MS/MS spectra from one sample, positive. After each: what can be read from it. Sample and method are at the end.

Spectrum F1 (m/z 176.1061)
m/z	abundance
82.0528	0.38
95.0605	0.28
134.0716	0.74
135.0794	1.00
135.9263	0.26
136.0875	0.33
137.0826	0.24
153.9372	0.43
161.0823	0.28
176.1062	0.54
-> Ion formula probably C11H14NO+. The call may need more than this one scan. Retention 7.3 min.

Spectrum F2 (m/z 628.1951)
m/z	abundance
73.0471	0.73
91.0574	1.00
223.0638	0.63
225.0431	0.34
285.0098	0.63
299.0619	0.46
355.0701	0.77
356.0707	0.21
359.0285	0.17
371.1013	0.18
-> Reads as siloxane background ion. Estimated probability 0.95. Retention 7.3 min.

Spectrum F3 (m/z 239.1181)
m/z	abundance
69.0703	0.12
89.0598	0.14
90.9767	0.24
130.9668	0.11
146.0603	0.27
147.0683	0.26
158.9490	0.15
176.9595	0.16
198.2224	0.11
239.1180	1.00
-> Ion formula probably C15H15N2O+. A better scan would help confirm this. Retention 7.4 min.

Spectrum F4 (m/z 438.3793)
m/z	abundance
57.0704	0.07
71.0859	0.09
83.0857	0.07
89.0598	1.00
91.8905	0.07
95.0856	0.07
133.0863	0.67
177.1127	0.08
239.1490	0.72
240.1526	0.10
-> Likely formula C23H48O6 ([M+NH4]+, ion C23H52NO6+). Class: Organooxygen compounds. Estimated probability 0.87. Retention 7.4 min.
Assigned peaks: m/z 57.0704 C4H9+; m/z 71.0859 C5H11+; m/z 83.0857 C6H11+; m/z 95.0856 C7H11+; m/z 239.1490 C10H23O6+
Possible structures for C23H48O6 [M+NH4]+ (probability): 2-[2-[2-[2-(2-tridecoxyethoxy)ethoxy]ethoxy]ethoxy]ethanol, CCCCCCCCCCCCCOCCOCCOCCOCCOCCO, p=13%; CCCCCCCCCCCC(C)OCCOCCOCCOCCOCCO (in silico), p=8%; CCCCCCCC(CCCCC)OCCOCCOCCOCCOCCO, p=3%; something else, p=76%

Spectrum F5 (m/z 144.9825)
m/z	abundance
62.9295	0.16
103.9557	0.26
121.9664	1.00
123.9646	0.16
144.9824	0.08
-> Reads as inorganic or metal-containing ion. Estimated probability 0.80. Retention 7.3 min.

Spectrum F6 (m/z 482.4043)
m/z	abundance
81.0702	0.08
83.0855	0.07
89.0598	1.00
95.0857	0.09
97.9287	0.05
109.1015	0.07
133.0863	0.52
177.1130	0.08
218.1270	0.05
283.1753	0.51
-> Likely formula C25H52O7 ([M+NH4]+, ion C25H56NO7+). Estimated probability 0.81. Retention 7.4 min.
Assigned peaks: m/z 81.0702 C6H9+; m/z 83.0855 C6H11+; m/z 95.0857 C7H11+; m/z 109.1015 C8H13+; m/z 283.1753 C12H27O7+
Possible structures for C25H52O7 [M+NH4]+ (probability): CCCCCCCCCCCCCOCCOCCOCCOCCOCCOCCO, p=13%; CCCCCCCCCCCC(C)OCCOCCOCCOCCOCCOCCO (in silico), p=7%; something else, p=80%

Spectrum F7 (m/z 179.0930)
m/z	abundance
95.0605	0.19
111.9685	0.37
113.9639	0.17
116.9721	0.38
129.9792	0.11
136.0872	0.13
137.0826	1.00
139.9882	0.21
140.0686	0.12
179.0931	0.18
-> Likely formula C8H10N4O ([M+H]+, ion C8H11N4O+). A better scan would help confirm this. Estimated probability 0.78. Retention 7.3 min.
Assigned peaks: m/z 95.0605 C5H7N2+; m/z 136.0872 C7H10N3+; m/z 137.0826 C6H9N4+; m/z 140.0686 C5H8N4O+•; m/z 179.0931 C8H11N4O+ (precursor)
Possible structures for C8H10N4O [M+H]+ (probability): CC(=O)Nc1c(C#N)c(C)nn1C (in silico), p=11%; N-[(Z)-1-pyrazin-2-ylethylideneamino]acetamide, CC(=O)NN=C(C)c1cnccn1, p=3%; something else, p=86%

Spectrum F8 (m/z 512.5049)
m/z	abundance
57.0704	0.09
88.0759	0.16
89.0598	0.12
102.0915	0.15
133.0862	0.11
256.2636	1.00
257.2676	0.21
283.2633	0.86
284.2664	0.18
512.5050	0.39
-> Ion formula probably C32H66NO3+. A better scan would help confirm this. Estimated probability 0.89. Retention 7.4 min.
Assigned peaks: m/z 57.0704 C4H9+; m/z 88.0759 C4H10NO+; m/z 102.0915 C5H12NO+; m/z 256.2636 C16H34NO+; m/z 283.2633 C18H35O2+; m/z 512.5050 C32H66NO3+ (precursor)

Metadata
MS platform: Q Exactive
Study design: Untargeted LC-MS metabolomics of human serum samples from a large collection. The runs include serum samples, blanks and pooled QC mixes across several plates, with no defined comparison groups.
Run type: blank
Title: U19 T1000 Serum Untargeted Metabolomics
